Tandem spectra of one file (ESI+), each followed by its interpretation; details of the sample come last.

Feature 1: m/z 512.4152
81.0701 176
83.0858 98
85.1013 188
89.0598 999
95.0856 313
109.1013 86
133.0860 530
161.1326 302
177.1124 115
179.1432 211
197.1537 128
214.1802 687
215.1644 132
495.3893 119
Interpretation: Composition C26H58NO8+; not identified further. Likely class: Organooxygen compounds. This scan alone may not settle the call. tR 694 s.
Peak formulas, by exact mass: 495.3893 = C26H55O8+ (NH3 lost); 215.1644 = C12H23O3+; 214.1802 = C12H24NO2+; 197.1537 = C12H21O2+; 179.1432 = C12H19O+; 177.1124 = C8H17O4+; 161.1326 = C12H17+; 133.0860 = C6H13O3+; 109.1013 = C8H13+; 95.0856 = C7H11+; 89.0598 = C4H9O2+; 85.1013 = C6H13+; 83.0858 = C6H11+; 81.0701 = C6H9+

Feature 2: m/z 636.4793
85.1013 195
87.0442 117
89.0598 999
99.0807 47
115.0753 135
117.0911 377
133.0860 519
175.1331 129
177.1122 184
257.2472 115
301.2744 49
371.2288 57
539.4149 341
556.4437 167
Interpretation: Small ions: 133.0860 C6H13O3+, 117.0911 C6H13O2+, 115.0753 C6H11O2+, 89.0598 C4H9O2+, 87.0442 C4H7O2+, 85.1013 C6H13+. tR 696 s.

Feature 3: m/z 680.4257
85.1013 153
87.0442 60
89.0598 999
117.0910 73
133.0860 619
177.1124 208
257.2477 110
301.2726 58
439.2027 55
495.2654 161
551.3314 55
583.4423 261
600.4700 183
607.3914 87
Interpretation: Tentatively CCCCCCCCCCCCOCCOCCOCCOCCOCCOCCOCCOCCOCCOS(=O)(=O)O or a related isomer (C30H62O13S, [M+NH4]+). Likely class: Organic sulfuric acids and derivatives. tR 704 s.
Peak formulas, by exact mass: 583.4423 = C30H63O10+ (H3NO3S lost); 257.2477 = C16H33O2+; 177.1124 = C8H17O4+; 133.0860 = C6H13O3+; 117.0910 = C6H13O2+; 89.0598 = C4H9O2+; 87.0442 = C4H7O2+; 85.1013 = C6H13+
Structure candidates for C30H62O13S [M+NH4]+, most likely first: 59% CCCCCCCCCCCCOCCOCCOCCOCCOCCOCCOCCOCCOCCOS(=O)(=O)O; 41% none of these

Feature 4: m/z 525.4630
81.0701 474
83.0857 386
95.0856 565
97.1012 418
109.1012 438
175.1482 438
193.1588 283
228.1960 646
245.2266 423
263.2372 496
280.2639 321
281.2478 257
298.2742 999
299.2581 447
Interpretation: Formula candidates: C31H61N2O4+ 0.64. Under C31H61N2O4+: assigned ions: 299.2581 C18H35O3+, 298.2742 C18H36NO2+, 281.2478 C18H33O2+, 280.2639 C18H34NO+, 263.2372 C18H31O+, 245.2266 C18H29+, 228.1960 C13H26NO2+, 193.1588 C13H21O+, 175.1482 C13H19+, 109.1012 C8H13+, 97.1012 C7H13+, 95.0856 C7H11+, 83.0857 C6H11+, 81.0701 C6H9+. tR 690 s.

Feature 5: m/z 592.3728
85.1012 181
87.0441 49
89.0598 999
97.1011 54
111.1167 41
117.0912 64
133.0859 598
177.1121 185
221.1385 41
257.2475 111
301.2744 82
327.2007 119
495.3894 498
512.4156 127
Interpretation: Tentatively CCCCCCCCCCCCOCCOCCOCCOCCOCCOCCOCCOS(=O)(=O)O or a related isomer (C26H54O11S, [M+NH4]+). Likely class: Organic sulfuric acids and derivatives. tR 688 s.
Peak formulas, by exact mass: 495.3894 = C26H55O8+ (H3NO3S lost); 327.2007 = C14H31O8+; 301.2744 = C18H37O3+; 257.2475 = C16H33O2+; 221.1385 = C10H21O5+; 177.1121 = C8H17O4+; 133.0859 = C6H13O3+; 117.0912 = C6H13O2+; 111.1167 = C8H15+; 97.1011 = C7H13+; 89.0598 = C4H9O2+; 87.0441 = C4H7O2+; 85.1012 = C6H13+
Structure candidates for C26H54O11S [M+NH4]+, most likely first: 57% CCCCCCCCCCCCOCCOCCOCCOCCOCCOCCOCCOS(=O)(=O)O; 43% none of these

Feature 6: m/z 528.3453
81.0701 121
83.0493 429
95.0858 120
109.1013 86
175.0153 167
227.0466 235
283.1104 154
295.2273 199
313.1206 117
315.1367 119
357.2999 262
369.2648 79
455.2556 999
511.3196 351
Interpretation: C28H51NO6P+; most likely C28H47O6P as [M+NH4]+. No structure assigned. tR 690 s.
Peak formulas, by exact mass: 511.3196 = C28H48O6P+ (NH3 lost); 455.2556 = C24H40O6P+ (C4H11N lost); 313.1206 = C15H22O5P+; 295.2273 = C18H31O3+; 283.1104 = C14H20O4P+; 227.0466 = C10H12O4P+; 175.0153 = C6H8O4P+; 109.1013 = C8H13+; 95.0858 = C7H11+; 83.0493 = C5H7O+; 81.0701 = C6H9+

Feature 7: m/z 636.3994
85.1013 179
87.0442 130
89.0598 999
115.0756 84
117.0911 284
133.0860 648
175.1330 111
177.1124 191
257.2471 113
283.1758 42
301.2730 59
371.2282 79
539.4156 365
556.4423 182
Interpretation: Likely CCCCCCCCCCCCOCCOCCOCCOCCOCCOCCOCCOCCOS(=O)(=O)O or a close isomer (C28H58O12S, [M+NH4]+). Likely class: Organic sulfuric acids and derivatives. tR 701 s.
Peak formulas, by exact mass: 539.4156 = C28H59O9+ (H3NO3S lost); 371.2282 = C16H35O9+; 301.2730 = C18H37O3+; 283.1758 = C12H27O7+; 257.2471 = C16H33O2+; 177.1124 = C8H17O4+; 175.1330 = C9H19O3+; 133.0860 = C6H13O3+; 117.0911 = C6H13O2+; 115.0756 = C6H11O2+; 89.0598 = C4H9O2+; 87.0442 = C4H7O2+; 85.1013 = C6H13+
Structure candidates for C28H58O12S [M+NH4]+, most likely first: 71% CCCCCCCCCCCCOCCOCCOCCOCCOCCOCCOCCOCCOS(=O)(=O)O; 29% none of these

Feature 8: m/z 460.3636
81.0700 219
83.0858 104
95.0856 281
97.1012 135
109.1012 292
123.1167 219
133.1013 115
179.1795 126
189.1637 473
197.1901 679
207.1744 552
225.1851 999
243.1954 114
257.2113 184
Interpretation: C25H50NO6+; most likely C25H46O6 as [M+NH4]+. No structure assigned. tR 693 s.
Peak formulas, by exact mass: 257.2113 = C15H29O3+; 243.1954 = C14H27O3+; 225.1851 = C14H25O2+; 207.1744 = C14H23O+; 197.1901 = C13H25O+; 189.1637 = C14H21+; 179.1795 = C13H23+; 133.1013 = C10H13+; 123.1167 = C9H15+; 109.1012 = C8H13+; 97.1012 = C7H13+; 95.0856 = C7H11+; 83.0858 = C6H11+; 81.0700 = C6H9+

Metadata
Source given for the study: environmental samples
Instrument: Q Exactive
Material: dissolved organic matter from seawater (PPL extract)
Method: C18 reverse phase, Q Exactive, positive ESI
Extract: solid phase extraction (PPL), methanol
Title: Lab ETNP 2017 and 2018
